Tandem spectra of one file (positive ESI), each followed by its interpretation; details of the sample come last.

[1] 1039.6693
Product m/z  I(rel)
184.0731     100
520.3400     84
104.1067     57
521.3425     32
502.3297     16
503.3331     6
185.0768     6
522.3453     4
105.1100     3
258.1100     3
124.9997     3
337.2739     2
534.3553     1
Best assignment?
Ion formula probably C52H101N2O14P2+. Class: Glycerophospholipids. Observed at 405 s.
Annotated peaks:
- 104.1067: C5H14NO+
- 184.0731: C5H15NO4P+

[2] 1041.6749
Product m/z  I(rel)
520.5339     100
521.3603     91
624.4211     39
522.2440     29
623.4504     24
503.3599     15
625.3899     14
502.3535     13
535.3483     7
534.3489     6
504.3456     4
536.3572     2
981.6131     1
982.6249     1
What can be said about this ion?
Ion formula probably C52H101N2O14P2+. The selected precursor is its M+2 isotope peak. Observed at 407 s.

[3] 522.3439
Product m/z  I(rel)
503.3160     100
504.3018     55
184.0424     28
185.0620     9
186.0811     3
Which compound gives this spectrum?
Ion formula probably C26H51NO7P+. The selected precursor is its M+2 isotope peak. Observed at 404 s.

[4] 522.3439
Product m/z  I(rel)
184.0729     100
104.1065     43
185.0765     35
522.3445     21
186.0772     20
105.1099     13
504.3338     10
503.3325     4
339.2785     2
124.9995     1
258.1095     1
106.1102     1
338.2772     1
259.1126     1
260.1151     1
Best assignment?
A weak lead: LPC 18:2, C26H50NO7P, [M+H]+. The selected precursor is its M+2 isotope peak. Observed at 404 s.

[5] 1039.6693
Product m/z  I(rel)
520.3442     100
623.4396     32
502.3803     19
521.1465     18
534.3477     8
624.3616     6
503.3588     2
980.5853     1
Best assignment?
Ion formula probably C52H101N2O14P2+. A better scan would help confirm this. Some main peaks are unassigned, so the spectrum may be mixed. Observed at 405 s.

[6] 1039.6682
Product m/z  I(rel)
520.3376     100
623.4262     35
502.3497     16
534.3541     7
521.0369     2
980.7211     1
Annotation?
Ion formula probably C52H101N2O14P2+. A better scan would help confirm this. Some main peaks are unassigned, so the spectrum may be mixed. Observed at 414 s.

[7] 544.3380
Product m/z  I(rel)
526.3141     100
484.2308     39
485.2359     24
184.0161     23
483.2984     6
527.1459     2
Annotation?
Ion formula probably C28H51NO7P+. A better scan would help confirm this. Some main peaks are unassigned, so the spectrum may be mixed. Observed at 412 s.

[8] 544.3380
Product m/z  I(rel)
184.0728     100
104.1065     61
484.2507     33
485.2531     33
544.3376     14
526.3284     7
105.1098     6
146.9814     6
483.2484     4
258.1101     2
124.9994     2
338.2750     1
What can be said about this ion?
Likely the lipid LPC 20:4 (C28H50NO7P, [M+H]+). Observed at 411 s.
Annotated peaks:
- 104.1065: C5H14NO+
- 184.0728: C5H15NO4P+
- 526.3284: C28H49NO6P+ (H2O lost)
- 544.3376: C28H51NO7P+ precursor

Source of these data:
Organism or sample type: Homo sapiens
Mass spectrometer: LTQ Velos ETD
Material: blood plasma
Clinical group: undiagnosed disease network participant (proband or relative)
Method: LC-MS/MS lipidomics positive mode
Project: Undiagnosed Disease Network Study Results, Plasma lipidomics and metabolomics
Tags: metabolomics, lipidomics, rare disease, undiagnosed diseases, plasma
